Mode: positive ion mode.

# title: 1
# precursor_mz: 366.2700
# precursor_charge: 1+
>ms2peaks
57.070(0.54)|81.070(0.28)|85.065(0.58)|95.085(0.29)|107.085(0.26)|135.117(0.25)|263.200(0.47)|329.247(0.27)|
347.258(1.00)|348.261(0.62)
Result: Mass differences fit H2O to 348.261. Low-mass fragments fit 95.085 C7H11+, 85.065 C5H9O+, 57.070 C4H9+. No formula scored well. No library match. tR 256 s.

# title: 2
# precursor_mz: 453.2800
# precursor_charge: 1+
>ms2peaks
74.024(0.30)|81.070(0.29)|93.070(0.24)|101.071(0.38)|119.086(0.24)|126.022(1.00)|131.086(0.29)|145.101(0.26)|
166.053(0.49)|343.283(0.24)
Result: Low-mass fragments fit 101.071 C4H9N2O+, 81.070 C6H9+, 74.024 C2H4NO2+. No formula scored well. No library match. tR 265 s.

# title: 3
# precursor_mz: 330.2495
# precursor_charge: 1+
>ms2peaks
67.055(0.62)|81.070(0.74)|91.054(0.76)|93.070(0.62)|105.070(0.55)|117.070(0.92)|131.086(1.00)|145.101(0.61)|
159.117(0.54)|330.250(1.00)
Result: Tentative composition C22H33O2+. The selected precursor is its M+1 isotope peak. Confidence 0.51. tR 268 s.

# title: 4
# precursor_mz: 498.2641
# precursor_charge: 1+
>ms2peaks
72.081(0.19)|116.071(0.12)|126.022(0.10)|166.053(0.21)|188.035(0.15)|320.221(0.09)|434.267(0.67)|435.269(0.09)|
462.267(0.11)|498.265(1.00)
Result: Ion C27H41NNaO4S+, likely [M+Na]+ of C27H41NO4S; structure open. Class: Carboxylic acids and derivatives. This ion alone may not settle the call. Confidence 0.84. tR 270 s.

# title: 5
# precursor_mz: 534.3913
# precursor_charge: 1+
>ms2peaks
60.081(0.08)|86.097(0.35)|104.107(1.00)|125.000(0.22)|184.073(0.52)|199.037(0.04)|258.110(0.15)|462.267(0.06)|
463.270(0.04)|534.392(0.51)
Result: Ion C28H57NO6P+, likely [M+H]+ of C28H56NO6P; structure open. Class: Glycerophospholipids. Confidence 0.91. tR 272 s.

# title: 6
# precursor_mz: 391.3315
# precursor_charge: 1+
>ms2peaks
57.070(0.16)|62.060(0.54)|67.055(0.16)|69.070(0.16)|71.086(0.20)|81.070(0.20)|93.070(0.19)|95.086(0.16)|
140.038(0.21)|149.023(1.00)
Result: Tentative composition C24H43N2O2+. This ion alone may not settle the call. Confidence 0.59. tR 275 s.

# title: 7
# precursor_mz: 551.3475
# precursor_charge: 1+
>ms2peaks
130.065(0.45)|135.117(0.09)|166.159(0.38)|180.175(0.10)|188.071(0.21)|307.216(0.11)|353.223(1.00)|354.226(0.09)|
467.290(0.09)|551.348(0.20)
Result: Tentative composition C33H47N2O5+. Confidence 0.69. tR 275 s.

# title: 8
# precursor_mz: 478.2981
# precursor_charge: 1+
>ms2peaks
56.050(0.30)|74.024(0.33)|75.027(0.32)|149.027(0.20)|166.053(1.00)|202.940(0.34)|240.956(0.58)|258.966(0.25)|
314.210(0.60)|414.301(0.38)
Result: Peaks explained: 414.301 C26H40NO3+, 314.210 C20H28NO2+, 166.053 C5H12NO3S+. Tentative composition C27H44NO4S+. Confidence 0.55. tR 277 s.

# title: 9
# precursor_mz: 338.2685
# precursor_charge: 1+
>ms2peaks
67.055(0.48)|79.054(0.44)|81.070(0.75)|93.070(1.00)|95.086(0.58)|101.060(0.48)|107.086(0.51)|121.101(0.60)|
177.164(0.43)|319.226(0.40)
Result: A weak lead: FA 20:4;O, C20H32O3, [M+NH4]+. Confidence 0.61. tR 281 s.

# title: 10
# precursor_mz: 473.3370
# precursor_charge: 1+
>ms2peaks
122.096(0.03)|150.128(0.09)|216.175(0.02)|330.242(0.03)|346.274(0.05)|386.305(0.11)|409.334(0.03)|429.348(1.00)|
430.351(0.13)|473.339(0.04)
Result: Mass differences fit CO2 to 429.348. Tentative composition C31H46NaO2+. This ion alone may not settle the call. Confidence 0.55. tR 284 s.

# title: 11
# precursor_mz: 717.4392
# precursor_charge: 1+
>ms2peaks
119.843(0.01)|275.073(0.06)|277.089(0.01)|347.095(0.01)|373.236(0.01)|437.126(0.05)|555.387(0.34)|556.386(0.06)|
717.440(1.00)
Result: Mass differences fit C6H10O5 to 555.387. Tentative composition C35H66NaO13+. Confidence 0.67. tR 285 s.
Candidates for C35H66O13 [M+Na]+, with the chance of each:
methyl 13-sophorosyloxydocosanoate, CCCCCCCCCC(CCCCCCCCCCCC(=O)OC)OC1OC(CO)C(O)C(O)C1OC1OC(CO)C(O)C(O)C1O: 11%
CC(=CCOCC(O)COC1OC(COC2OC(CO)C(O)C(O)C2O)C(O)C(O)C1O)CCCC(C)CCCC(C)CCCC(C)C: 4%
something else: 85%

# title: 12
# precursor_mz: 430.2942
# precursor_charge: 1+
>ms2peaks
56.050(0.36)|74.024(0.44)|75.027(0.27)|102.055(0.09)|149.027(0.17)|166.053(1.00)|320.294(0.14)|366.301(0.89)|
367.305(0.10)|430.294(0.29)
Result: Low-mass fragments fit 102.055 C4H8NO2+, 74.024 C2H4NO2+, 56.050 C3H6N+. No formula scored well. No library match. tR 286 s.

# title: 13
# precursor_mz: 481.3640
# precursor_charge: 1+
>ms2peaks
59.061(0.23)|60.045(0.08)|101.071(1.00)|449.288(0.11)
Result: Low-mass fragments fit 101.071 C4H9N2O+, 60.045 C2H6NO+, 59.061 C2H7N2+. Candidate ion formulas, none certain: C27H49N2O5+ (score 0.21, explains 74%). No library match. tR 292 s.

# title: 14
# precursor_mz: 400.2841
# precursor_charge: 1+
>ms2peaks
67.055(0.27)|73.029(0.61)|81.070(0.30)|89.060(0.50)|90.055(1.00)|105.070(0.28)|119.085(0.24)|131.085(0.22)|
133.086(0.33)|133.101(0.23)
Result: Main product ions: 90.055 C3H8NO2+, 73.029 C3H5O2+. A weak lead: FA 22:6 amide of alanine, C25H37NO3, [M+H]+. Confidence 0.68. tR 297 s.

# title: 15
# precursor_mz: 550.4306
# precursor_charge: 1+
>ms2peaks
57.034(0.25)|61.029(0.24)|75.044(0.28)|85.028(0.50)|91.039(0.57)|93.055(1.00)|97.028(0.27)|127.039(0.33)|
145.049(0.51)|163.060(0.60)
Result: Ion C29H60NO8+, likely [M+NH4]+ of C29H56O8; structure open. Confidence 0.86. tR 315 s.
Candidates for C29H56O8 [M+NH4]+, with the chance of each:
CC(=CCOCC(O)COC1OC(CO)C(O)C(O)C1O)CCCC(C)CCCC(C)CCCC(C)C (in silico): 16%
CC(=CCOCC(CO)OC1OC(CO)C(O)C(O)C1O)CCCC(C)CCCC(C)CCCC(C)C (in silico): 4%
something else: 80%

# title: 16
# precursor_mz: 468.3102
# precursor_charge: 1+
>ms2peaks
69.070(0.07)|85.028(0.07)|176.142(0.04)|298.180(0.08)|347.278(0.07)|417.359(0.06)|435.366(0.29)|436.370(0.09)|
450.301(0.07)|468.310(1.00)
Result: Mass differences fit H2O to 450.301. Low-mass fragments fit 85.028 C4H5O2+, 69.070 C5H9+. No formula scored well. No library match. tR 319 s.

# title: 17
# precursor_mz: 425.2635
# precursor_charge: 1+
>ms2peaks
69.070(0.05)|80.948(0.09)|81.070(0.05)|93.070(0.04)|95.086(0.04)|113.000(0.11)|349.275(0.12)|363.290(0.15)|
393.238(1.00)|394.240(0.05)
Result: Mass differences fit CH4O to 393.238. Candidate ion formulas, none certain: C22H37N2O6+ (score 0.21, explains 69%). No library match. tR 327 s.

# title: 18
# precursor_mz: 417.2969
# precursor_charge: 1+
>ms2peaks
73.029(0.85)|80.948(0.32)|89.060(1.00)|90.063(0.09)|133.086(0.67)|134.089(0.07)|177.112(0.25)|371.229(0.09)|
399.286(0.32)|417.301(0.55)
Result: Mass differences fit H2O to 399.286. Low-mass fragments fit 133.086 C6H13O3+, 89.060 C4H9O2+, 73.029 C3H5O2+. Candidate ion formulas, none certain: C21H41N2O6+ (score 0.56, explains 71%). Top candidate: [M+H]+ of C21H40N2O6. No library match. tR 339 s.

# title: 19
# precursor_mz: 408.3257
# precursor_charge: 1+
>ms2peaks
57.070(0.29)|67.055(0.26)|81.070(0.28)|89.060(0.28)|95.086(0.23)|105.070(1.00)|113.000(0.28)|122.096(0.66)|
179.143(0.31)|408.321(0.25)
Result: Ion C28H42NO+, likely [M+H]+ of C28H41NO; structure open. Confidence 0.77. tR 342 s.

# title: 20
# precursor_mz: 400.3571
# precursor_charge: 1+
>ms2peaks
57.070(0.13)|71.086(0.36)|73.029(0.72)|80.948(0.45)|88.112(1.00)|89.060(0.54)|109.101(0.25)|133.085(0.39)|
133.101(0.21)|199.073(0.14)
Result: Assigned ions: 133.101 C10H13+, 109.101 C8H13+, 88.112 C5H14N+, 71.086 C5H11+. [M+H]+ of C27H45NO; a weak lead is amylamine-C22:5, CCC=CCC=CCC=CCC=CCC=CCCCCCC(=O)NCCCCC or something close to it. Confidence 0.58. tR 348 s.
Candidates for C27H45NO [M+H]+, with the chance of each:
amylamine-C22:5, CCC=CCC=CCC=CCC=CCC=CCCCCCC(=O)NCCCCC: 34%
CC(C)CCCC(C)C1CCC2C3C(C)CC4NC(=O)C=CC4(C)C3CCC12C: 4%
something else: 62%

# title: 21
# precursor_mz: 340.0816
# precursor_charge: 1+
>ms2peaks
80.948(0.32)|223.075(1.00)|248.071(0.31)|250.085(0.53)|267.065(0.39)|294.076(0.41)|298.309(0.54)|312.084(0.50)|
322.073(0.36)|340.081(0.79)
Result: Mass differences fit H2O to 322.073, CH2O2 to 294.076. Ion C18H14NO6+, likely [M+H]+ of C18H13NO6; structure open. Confidence 0.80. tR 350 s.
Candidates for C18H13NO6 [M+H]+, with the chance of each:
O=C(O)c1ccc2c(c1)C(=O)N(C(Cc1ccccc1)C(=O)O)C2=O: 9%
3,4-bis(4-hydroxyphenyl)-1H-pyrrole-2,5-dicarboxylic acid, O=C(O)c1[nH]c(C(=O)O)c(-c2ccc(O)cc2)c1-c1ccc(O)cc1: 9%
something else: 82%

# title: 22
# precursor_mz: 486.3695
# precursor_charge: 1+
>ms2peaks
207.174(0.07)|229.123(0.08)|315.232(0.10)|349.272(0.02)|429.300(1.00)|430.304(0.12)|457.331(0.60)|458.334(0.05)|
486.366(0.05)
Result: Candidate ion formulas, none certain: C27H53NO4P+ (score 0.33, explains 82%). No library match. tR 374 s.

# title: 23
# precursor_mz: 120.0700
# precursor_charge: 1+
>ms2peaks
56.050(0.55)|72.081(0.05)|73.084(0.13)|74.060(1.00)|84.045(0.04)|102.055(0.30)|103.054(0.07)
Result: Low-mass fragments fit 72.081 C4H10N+. No formula scored well. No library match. tR 388 s.

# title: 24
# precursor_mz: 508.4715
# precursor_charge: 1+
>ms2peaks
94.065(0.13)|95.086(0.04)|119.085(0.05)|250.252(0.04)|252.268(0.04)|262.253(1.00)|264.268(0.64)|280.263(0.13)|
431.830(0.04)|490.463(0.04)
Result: A weak lead: Cer 32:2;O2, C32H61NO3, [M+H]+. Confidence 0.55. tR 393 s.

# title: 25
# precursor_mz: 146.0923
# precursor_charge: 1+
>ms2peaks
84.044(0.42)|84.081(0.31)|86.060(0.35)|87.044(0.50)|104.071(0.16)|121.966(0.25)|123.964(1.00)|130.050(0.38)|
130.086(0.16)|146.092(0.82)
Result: Ion C5H12N3O2+, likely [M+H]+ of C5H11N3O2; structure open. tR 399 s.

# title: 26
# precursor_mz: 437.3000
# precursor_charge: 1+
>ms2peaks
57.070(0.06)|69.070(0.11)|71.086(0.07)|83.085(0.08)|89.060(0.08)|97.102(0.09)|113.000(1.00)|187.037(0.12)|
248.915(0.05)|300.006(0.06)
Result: Low-mass fragments fit 97.102 C7H13+, 83.085 C6H11+, 69.070 C5H9+. Candidate ion formulas, none certain: C22H46O6P+ (score 0.12, explains 74%). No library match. tR 400 s.

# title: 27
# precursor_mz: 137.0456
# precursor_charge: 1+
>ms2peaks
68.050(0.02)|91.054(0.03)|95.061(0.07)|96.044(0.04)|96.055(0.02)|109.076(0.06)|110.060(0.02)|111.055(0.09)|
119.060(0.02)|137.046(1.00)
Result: Tentative composition C5H5N4O+. tR 408 s.

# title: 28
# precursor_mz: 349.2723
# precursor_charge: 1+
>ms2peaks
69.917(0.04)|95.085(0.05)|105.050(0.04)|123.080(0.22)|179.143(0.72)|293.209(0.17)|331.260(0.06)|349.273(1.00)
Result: [M+H]+ of C22H36O3; a weak lead is 12,15-Epoxy-13,14-dimethyleicosa-10,12,14-trienoic acid, CCCCCc1oc(C=CCCCCCCCCC(=O)O)c(C)c1C or something close to it. Confidence 0.51. tR 480 s.
Candidates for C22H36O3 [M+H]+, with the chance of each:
12,15-Epoxy-13,14-dimethyleicosa-10,12,14-trienoic acid, CCCCCc1oc(C=CCCCCCCCCC(=O)O)c(C)c1C: 38%
something else: 62%

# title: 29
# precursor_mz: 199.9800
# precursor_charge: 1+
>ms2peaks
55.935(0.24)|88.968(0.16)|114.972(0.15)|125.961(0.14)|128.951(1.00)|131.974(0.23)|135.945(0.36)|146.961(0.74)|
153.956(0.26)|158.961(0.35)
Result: Reads as inorganic or metal-containing ion. Confidence 0.80. tR 497 s.

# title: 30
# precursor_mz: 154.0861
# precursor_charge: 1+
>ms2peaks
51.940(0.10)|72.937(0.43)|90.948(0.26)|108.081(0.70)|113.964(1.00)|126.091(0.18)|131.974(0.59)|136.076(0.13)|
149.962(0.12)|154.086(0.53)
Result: Mass differences fit H2O to 136.076, CO to 126.091, CH2O2 to 108.081. Ion formula C8H12NO2+; adduct and structure open. This ion alone may not settle the call. Much of the strong signal is not assigned to this ion. tR 533 s.

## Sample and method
Source given for the study: environmental samples
MS platform: Q Exactive
Preparation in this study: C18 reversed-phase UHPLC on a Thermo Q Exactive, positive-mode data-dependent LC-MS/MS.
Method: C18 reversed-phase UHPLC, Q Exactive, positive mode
Dataset: EMP 500 Metabolomics
Tags: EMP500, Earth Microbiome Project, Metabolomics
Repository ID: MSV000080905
